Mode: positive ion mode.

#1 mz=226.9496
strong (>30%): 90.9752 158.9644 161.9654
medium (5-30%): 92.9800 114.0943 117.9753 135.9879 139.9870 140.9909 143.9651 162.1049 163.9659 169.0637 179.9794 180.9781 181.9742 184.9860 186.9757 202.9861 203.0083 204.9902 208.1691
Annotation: Reads as inorganic or metal-containing ion. (p = 0.80). Eluted at 14.0 min.

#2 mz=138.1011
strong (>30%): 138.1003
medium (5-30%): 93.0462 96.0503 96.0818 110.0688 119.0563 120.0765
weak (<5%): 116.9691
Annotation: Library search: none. Formula: undetermined. Mass differences fit C2H4 to 110.0688. Eluted at 13.5 min.

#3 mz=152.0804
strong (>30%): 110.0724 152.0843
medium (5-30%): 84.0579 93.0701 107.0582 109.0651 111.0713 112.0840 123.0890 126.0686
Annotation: Ion formula probably C7H10N3O+. This scan alone may not settle the call. Eluted at 13.7 min.

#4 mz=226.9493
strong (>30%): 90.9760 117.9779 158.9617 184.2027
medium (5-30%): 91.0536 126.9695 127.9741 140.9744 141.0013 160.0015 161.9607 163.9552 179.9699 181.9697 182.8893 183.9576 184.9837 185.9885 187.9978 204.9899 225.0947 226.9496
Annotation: Reads as inorganic or metal-containing ion. This scan alone may not settle the call. (p = 0.75). Eluted at 13.9 min.

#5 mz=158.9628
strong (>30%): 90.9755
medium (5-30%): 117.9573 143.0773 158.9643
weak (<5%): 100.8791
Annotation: Reads as salt cluster ion (C2H2O4Na3+). This scan alone may not settle the call. (p = 0.93). Eluted at 13.8 min.

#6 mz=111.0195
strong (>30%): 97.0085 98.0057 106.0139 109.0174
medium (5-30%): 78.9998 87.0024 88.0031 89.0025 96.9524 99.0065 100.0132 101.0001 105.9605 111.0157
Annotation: Ion formula probably C2H8O3P+. This scan alone may not settle the call. Eluted at 13.9 min.

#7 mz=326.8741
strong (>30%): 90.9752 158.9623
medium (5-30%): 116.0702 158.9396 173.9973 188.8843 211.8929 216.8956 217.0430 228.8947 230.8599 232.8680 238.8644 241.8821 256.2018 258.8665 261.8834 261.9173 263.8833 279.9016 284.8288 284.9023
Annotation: Reads as salt cluster ion (C2H6O6Cl2Na4K+). This scan alone may not settle the call. (p = 0.92). Eluted at 13.9 min.

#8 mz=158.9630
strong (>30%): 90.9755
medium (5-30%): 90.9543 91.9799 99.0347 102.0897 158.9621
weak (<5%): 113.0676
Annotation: Reads as inorganic or metal-containing ion. (p = 0.80). Eluted at 13.8 min.

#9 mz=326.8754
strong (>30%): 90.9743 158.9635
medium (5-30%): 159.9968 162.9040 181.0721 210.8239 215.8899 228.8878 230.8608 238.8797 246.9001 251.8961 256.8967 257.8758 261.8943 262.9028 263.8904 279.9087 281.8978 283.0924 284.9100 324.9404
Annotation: Reads as inorganic or metal-containing ion. This scan alone may not settle the call. (p = 0.77). Eluted at 14.0 min.

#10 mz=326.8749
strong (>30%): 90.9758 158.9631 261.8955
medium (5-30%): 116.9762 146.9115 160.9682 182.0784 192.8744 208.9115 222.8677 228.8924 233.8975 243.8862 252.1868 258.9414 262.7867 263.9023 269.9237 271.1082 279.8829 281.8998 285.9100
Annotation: Reads as salt cluster ion (C2H6O6Cl2Na4K+). This scan alone may not settle the call. (p = 0.93). Eluted at 13.9 min.

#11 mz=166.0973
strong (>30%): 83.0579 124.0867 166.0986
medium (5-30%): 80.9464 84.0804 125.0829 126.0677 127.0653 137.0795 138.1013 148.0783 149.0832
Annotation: Ion formula probably C8H12N3O+. This scan alone may not settle the call. Eluted at 13.8 min.

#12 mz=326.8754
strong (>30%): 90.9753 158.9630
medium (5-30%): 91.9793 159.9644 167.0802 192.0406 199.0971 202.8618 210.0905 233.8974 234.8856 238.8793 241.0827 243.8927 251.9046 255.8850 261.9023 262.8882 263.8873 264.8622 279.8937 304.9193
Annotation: Reads as inorganic or metal-containing ion. This scan alone may not settle the call. (p = 0.76). Eluted at 14.0 min.

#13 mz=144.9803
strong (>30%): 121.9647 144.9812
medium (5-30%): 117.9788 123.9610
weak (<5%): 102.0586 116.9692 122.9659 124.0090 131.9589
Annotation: Reads as inorganic or metal-containing ion. (p = 0.80). Eluted at 13.9 min.

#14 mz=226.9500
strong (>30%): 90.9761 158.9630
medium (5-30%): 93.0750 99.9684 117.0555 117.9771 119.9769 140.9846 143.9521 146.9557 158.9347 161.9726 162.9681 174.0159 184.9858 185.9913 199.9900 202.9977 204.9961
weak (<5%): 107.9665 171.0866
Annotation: Reads as inorganic or metal-containing ion. (p = 0.80). Eluted at 14.0 min.

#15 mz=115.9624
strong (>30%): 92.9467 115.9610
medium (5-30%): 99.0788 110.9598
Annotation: Reads as inorganic or metal-containing ion. (p = 0.80). Eluted at 13.7 min.

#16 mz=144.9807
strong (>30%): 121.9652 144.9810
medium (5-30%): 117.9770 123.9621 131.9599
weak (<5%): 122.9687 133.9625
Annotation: Reads as inorganic or metal-containing ion. (p = 0.80). Eluted at 13.9 min.

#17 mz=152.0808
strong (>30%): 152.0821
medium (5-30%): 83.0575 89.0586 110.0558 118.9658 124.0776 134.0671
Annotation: Ion formula probably C7H10N3O+. This scan alone may not settle the call. Eluted at 13.7 min.

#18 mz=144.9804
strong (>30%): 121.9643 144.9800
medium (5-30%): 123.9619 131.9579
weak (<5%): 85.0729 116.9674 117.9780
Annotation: Reads as inorganic or metal-containing ion. (p = 0.80). Eluted at 13.9 min.

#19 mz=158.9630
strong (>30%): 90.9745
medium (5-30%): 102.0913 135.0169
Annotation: Reads as salt cluster ion (C2H2O4Na3+). This scan alone may not settle the call. (p = 0.93). Eluted at 13.8 min.

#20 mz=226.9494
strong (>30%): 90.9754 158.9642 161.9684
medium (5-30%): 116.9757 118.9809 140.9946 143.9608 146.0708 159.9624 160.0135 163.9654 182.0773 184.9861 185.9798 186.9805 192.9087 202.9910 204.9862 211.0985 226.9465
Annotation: Reads as inorganic or metal-containing ion. (p = 0.80). Eluted at 14.0 min.

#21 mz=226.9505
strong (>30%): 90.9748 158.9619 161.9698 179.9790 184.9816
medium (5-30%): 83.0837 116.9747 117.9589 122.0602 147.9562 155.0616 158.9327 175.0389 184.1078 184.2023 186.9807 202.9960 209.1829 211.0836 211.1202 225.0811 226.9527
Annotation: Reads as inorganic or metal-containing ion. (p = 0.80). Eluted at 13.5 min.

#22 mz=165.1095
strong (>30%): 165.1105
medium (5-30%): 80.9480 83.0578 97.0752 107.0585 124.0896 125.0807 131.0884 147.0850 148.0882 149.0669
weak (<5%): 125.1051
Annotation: Ion formula probably C6H14N4Na+. The call may need more than this one scan. Eluted at 14.0 min.

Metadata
Species: Citrus sinensis
Acquired on: maXis 4G
Preparation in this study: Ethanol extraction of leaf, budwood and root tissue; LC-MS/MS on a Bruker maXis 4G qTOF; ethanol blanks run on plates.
Strain: Temple scion
Disease rating: 3
Setting: orchard grove
Genotype: rootstock Cleopatra Mandarin
Extract: ethanol
Material: Roots
Dataset: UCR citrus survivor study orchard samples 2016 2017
Tags: citrus, HLB, greening, leaf, orange, orchard
